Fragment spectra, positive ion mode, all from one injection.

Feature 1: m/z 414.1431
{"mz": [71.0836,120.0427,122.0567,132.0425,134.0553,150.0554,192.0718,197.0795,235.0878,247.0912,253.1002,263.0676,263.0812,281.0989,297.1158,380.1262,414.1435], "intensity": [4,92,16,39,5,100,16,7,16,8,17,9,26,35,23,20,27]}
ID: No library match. Candidate ion formulas, none certain: C21H21FN3O5+, score 0.09. Elutes at 0.4 min.

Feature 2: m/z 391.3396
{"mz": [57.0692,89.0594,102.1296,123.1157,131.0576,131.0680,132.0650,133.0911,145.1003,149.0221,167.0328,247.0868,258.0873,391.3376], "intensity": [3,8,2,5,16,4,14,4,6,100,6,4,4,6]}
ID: Composition C22H47O5+; not identified further. Another ion of the same compound would help confirm this. Elutes at 0.4 min.

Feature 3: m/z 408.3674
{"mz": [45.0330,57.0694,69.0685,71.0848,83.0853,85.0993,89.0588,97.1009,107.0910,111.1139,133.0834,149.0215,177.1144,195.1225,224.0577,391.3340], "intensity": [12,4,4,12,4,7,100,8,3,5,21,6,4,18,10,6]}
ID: [M+NH4]+ of C22H46O5; a weak lead is 2-[2-[2-(2-tetradecoxyethoxy)ethoxy]ethoxy]ethanol, CCCCCCCCCCCCCCOCCOCCOCCOCCO or something close to it. Likely class: Organooxygen compounds. Confidence 0.61. Elutes at 0.4 min.
Chance of each structure for C22H46O5 [M+NH4]+: 2-[2-[2-(2-tetradecoxyethoxy)ethoxy]ethoxy]ethanol, CCCCCCCCCCCCCCOCCOCCOCCOCCO 61%; other 39%

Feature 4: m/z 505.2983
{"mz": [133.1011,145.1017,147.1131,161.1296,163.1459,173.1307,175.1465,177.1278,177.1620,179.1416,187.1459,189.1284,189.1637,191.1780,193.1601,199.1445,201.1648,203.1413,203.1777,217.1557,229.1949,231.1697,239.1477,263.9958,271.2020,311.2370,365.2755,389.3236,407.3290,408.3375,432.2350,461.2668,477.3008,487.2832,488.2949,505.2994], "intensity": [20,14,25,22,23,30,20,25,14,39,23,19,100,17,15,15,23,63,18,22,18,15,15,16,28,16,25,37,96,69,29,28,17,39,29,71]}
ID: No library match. No formula scored well. Precursor loses CO to 477.3008. Elutes at 0.5 min.

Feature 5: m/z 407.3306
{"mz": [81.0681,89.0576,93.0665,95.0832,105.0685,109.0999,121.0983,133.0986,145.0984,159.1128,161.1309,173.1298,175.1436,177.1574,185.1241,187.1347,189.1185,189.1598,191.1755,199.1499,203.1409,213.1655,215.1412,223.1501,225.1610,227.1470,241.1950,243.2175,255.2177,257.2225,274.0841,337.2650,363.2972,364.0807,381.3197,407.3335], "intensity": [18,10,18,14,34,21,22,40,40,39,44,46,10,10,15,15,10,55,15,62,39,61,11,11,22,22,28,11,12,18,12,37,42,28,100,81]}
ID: Tentative composition C22H47O6+. Another ion of the same compound would help confirm this. Elutes at 0.5 min.

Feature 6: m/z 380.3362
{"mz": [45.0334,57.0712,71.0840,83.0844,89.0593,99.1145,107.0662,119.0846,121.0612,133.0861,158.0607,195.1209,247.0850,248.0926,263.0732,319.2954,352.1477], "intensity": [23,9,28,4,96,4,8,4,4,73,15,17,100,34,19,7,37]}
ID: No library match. No formula scored well. By mass alone: 89.0593 C4H9O2+, 71.0840 C5H11+, 57.0712 C4H9+, 45.0334 C2H5O+. Often a marker: 89.0593 (polyethylene glycol unit); isomers are possible. Elutes at 0.4 min.

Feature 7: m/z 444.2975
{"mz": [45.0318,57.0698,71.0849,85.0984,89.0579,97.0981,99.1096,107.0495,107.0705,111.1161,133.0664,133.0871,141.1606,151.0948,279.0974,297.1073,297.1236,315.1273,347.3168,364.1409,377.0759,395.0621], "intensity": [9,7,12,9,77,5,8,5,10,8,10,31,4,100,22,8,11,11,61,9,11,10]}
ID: Peaks explained: 347.3168 C20H43O4+, 151.0948 C6H15O4+, 89.0579 C4H9O2+. Tentative composition C20H46NO7S+. Likely class: Organic sulfuric acids and derivatives. Confidence 0.88. Elutes at 0.4 min.

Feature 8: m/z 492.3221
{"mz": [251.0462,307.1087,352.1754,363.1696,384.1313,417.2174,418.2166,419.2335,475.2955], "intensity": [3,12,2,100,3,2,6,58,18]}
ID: C28H47NO4P+; most likely C28H43O4P as [M+NH4]+. No structure assigned. Confidence 0.75. Elutes at 0.4 min.
Chance of each structure for C28H43O4P [M+NH4]+: bis(2,4-ditert-butylphenyl) hydrogen phosphate, CC(C)(C)c1ccc(OP(=O)(O)Oc2ccc(C(C)(C)C)cc2C(C)(C)C)c(C(C)(C)C)c1 46%; bis(2,6-ditert-butylphenyl) hydrogen phosphate, CC(C)(C)c1cccc(C(C)(C)C)c1OP(=O)(O)Oc1c(C(C)(C)C)cccc1C(C)(C)C 4%; other 50%

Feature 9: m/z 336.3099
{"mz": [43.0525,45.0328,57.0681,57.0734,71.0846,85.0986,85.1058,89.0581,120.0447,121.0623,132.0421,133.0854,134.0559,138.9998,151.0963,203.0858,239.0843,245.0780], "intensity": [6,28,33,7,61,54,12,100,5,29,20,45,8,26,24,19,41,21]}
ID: [M+NH4]+ of C18H38O4; probably Triethylene Glycol Monododecyl Ether, CCCCCCCCCCCCOCCOCCOCCO or a near isomer. Confidence 0.71. Elutes at 0.4 min.
Chance of each structure for C18H38O4 [M+NH4]+: Triethylene Glycol Monododecyl Ether, CCCCCCCCCCCCOCCOCCOCCO 48%; 2-[2-[2-(5-methylundecoxy)ethoxy]ethoxy]ethanol, CCCCCCC(C)CCCCOCCOCCOCCO 3%; other 49%

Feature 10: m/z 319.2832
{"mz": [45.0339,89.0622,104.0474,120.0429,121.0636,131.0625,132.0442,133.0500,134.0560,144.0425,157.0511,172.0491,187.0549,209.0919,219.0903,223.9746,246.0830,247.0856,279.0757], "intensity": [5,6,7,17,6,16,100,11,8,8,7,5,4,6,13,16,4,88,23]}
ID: Tentative composition C18H39O4+. Another ion of the same compound would help confirm this. Some main peaks are unassigned, so the spectrum may be mixed. Elutes at 0.4 min.

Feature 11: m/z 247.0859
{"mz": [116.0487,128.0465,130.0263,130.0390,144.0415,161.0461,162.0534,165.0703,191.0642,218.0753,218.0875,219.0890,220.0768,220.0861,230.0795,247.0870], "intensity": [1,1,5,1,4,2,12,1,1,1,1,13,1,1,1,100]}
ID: Tentative composition C16H11N2O+. Elutes at 0.4 min.

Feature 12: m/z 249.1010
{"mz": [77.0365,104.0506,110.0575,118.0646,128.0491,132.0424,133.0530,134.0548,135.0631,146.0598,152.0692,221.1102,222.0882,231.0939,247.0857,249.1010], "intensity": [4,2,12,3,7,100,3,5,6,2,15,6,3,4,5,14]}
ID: C16H13N2O+; most likely C16H12N2O as [M+H]+. No structure assigned. Likely class: Indoles and derivatives. Confidence 0.88. Elutes at 0.4 min.
Chance of each structure for C16H12N2O [M+H]+: 2-(1H-indol-3-yl)-1,2-dihydroindol-3-one, O=C1c2ccccc2NC1c1c[nH]c2ccccc12 32%; 3-(1H-indol-3-yl)-1,3-dihydroindol-2-one, OC1=Nc2ccccc2C1c1c[nH]c2ccccc12 (in silico) 4%; 2-(1H-indol-3-ylmethylideneamino)benzaldehyde, O=Cc1ccccc1N=Cc1c[nH]c2ccccc12 4%; other 60%

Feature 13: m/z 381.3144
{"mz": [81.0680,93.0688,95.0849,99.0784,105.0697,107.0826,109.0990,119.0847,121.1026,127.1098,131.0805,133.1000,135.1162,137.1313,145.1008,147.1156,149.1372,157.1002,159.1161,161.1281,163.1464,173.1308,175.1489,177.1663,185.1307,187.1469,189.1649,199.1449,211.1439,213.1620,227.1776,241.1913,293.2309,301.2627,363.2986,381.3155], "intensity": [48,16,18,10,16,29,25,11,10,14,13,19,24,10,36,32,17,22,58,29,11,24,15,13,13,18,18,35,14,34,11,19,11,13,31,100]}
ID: Tentative composition C27H41O+. This scan alone may not settle the call. Confidence 0.81. Elutes at 0.5 min.
Chance of each structure: Calcitriol, C=C1C(=CC=C2CCCC3(C)C2CCC3C(C)CCCC(C)(C)O)CC(O)CC1O as [M+H-2H2O]+ 8%; C=C(C)C=CCC(C)C1CCC2C3CC=C4CC(O)CCC4(C)C3=CCC12C as [M+H]+ 7%; Secalciferol, C=C1CCC(O)CC1=CC=C1CCCC2(C)C1CCC2C(C)CCC(O)C(C)(C)O as [M+H-2H2O]+ 5%; CC(C)C(=O)C=CC(C)C1CCC2C3CC=C4CC(O)CCC4(C)C3CCC12C as [M+H-H2O]+ 4%; C=C(C)CC=CC(C)C1CCC2C3=CC=C4CC(O)CCC4(C)C3CCC21C as [M+H]+ 4%; other 72%

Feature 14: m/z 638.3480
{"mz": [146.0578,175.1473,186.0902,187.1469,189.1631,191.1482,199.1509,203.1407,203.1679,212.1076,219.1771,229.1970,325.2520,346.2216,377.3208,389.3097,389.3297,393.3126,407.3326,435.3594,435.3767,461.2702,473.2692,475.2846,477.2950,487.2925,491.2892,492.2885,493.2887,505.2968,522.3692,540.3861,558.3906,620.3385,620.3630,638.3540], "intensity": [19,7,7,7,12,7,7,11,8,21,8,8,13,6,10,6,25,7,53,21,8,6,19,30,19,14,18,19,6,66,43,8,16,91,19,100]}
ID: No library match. No formula scored well. Precursor loses H2O to 620.3385, C6H10O4 to 492.2885. Elutes at 0.5 min.

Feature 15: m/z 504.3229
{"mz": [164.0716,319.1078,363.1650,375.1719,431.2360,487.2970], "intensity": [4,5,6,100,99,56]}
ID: Main product ions: 487.2970 C29H44O4P+, 431.2360 C25H36O4P+, 375.1719 C21H28O4P+. Tentative composition C29H47NO4P+. Confidence 0.59. Elutes at 0.4 min.
Chance of each structure for C29H43O4P [M+NH4]+: CC(C)(C)c1cc2c(c(C(C)(C)C)c1)OP(=O)(O)Oc1c(cc(C(C)(C)C)cc1C(C)(C)C)C2 47%; other 53%

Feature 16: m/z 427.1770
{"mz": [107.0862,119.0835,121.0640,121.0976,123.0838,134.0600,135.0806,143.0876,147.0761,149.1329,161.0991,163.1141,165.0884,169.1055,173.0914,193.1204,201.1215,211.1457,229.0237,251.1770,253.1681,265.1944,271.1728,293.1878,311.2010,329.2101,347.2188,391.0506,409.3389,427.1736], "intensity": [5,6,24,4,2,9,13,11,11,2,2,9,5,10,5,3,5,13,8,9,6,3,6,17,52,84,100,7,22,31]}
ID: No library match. Candidate ion formulas, none certain: C22H27N4O3S+, score 0.12. Precursor loses SO3 to 347.2188. Elutes at 0.5 min.

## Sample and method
Preparation in this study: UPLC-QTOF-MS of vinegar, positive mode.
Study design: Metabolites in vinegar were profiled by UPLC-QTOF-MS.
Sample: method: positive mode UPLC-QTOF; run type: pooled QC
Dataset: Analysis of metabolites in vinegar using UPLC-Qtof-MS
Keywords: vinegar
